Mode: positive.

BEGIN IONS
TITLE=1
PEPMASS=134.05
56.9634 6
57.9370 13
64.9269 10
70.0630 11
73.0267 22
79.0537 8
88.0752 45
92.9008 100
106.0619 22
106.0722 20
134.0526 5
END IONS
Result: Likely inorganic or metal-containing ion. A better scan would help confirm this. It comes off at 335 s.

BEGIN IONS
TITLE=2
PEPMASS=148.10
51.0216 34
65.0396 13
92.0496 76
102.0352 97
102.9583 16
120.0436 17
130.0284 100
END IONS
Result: Likely inorganic or metal-containing ion. A better scan would help confirm this. It comes off at 335 s.

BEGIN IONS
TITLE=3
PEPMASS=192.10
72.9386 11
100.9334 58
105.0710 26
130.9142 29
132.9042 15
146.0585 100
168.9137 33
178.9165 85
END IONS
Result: Likely inorganic or metal-containing ion. A better scan would help confirm this. It comes off at 335 s.

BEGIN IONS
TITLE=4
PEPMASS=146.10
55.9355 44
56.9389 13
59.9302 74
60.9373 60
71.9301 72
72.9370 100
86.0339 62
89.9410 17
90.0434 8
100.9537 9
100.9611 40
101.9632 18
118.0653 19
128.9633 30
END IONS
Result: Likely inorganic or metal-containing ion. It comes off at 335 s.

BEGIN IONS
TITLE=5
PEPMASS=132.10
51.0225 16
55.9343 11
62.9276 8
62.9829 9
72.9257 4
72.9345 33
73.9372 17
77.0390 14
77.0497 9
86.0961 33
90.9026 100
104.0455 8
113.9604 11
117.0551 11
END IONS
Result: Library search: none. Formula: undetermined. By mass alone: 86.0961 C5H12N+. It comes off at 335 s.

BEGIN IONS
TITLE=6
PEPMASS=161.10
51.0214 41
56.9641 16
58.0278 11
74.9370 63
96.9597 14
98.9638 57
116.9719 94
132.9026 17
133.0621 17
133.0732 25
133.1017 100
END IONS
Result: Likely inorganic or metal-containing ion. A better scan would help confirm this. It comes off at 335 s.

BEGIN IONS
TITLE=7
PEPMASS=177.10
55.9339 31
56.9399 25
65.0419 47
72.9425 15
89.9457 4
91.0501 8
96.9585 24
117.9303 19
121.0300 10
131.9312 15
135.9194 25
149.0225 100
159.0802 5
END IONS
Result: Likely inorganic or metal-containing ion. A better scan would help confirm this. It comes off at 336 s.

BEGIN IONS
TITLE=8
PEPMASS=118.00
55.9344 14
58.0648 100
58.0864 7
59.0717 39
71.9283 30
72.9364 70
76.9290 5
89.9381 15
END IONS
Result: Likely inorganic or metal-containing ion. It comes off at 336 s.

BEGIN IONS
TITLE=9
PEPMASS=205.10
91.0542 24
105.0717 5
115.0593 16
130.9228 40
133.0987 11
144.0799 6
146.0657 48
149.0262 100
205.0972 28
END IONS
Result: Likely inorganic or metal-containing ion. A better scan would help confirm this. It comes off at 336 s.

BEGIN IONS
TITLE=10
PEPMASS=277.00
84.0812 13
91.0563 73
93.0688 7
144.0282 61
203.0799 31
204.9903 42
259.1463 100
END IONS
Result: Likely inorganic or metal-containing ion. A better scan would help confirm this. It comes off at 336 s.

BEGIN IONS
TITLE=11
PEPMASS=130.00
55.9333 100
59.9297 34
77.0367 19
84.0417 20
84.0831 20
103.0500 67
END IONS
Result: Likely inorganic or metal-containing ion. A better scan would help confirm this. It comes off at 336 s.

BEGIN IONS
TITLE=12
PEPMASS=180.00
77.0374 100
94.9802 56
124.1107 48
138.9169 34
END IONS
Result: Likely inorganic or metal-containing ion. A better scan would help confirm this. It comes off at 336 s.

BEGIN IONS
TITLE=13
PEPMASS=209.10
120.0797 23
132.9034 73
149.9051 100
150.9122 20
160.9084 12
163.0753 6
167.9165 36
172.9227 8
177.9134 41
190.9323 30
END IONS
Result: Likely inorganic or metal-containing ion. It comes off at 336 s.

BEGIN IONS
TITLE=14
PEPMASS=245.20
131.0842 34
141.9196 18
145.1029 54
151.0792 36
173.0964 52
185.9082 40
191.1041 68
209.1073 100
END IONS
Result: Likely inorganic or metal-containing ion. A better scan would help confirm this. It comes off at 336 s.

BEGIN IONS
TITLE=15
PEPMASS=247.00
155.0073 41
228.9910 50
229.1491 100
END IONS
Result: Likely inorganic or metal-containing ion. A better scan would help confirm this. It comes off at 336 s.

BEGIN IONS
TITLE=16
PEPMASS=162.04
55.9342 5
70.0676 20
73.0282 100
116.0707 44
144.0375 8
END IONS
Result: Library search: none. Formula: undetermined. By mass alone: 73.0282 C3H5O2+. It comes off at 337 s.

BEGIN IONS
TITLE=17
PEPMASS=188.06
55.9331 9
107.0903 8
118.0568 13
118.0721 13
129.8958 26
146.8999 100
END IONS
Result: Likely inorganic or metal-containing ion. It comes off at 337 s.

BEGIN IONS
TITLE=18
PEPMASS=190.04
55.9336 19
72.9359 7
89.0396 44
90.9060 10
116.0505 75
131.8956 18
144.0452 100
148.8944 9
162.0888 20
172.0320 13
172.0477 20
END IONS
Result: Likely inorganic or metal-containing ion. A better scan would help confirm this. It comes off at 337 s.

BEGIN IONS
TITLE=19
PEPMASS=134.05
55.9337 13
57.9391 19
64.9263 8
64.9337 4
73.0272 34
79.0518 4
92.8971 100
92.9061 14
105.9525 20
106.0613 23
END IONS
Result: Likely inorganic or metal-containing ion. A better scan would help confirm this. It comes off at 337 s.

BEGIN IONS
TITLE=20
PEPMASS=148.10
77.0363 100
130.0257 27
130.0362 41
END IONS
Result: Likely inorganic or metal-containing ion. A better scan would help confirm this. It comes off at 338 s.

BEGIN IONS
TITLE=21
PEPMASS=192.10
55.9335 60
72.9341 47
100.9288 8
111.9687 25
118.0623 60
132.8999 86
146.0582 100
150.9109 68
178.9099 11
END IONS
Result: Likely inorganic or metal-containing ion. A better scan would help confirm this. It comes off at 338 s.

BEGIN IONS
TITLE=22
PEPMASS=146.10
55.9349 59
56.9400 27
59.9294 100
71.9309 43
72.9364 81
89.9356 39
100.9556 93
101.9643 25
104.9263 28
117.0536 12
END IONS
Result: Likely inorganic or metal-containing ion. It comes off at 338 s.

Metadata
Organism or sample type: Mus musculus
Mass spectrometer: ABI Sciex 5600 TripleTOF
Genotype: wild type
Treatment: none (chow diet)
Material: serum
This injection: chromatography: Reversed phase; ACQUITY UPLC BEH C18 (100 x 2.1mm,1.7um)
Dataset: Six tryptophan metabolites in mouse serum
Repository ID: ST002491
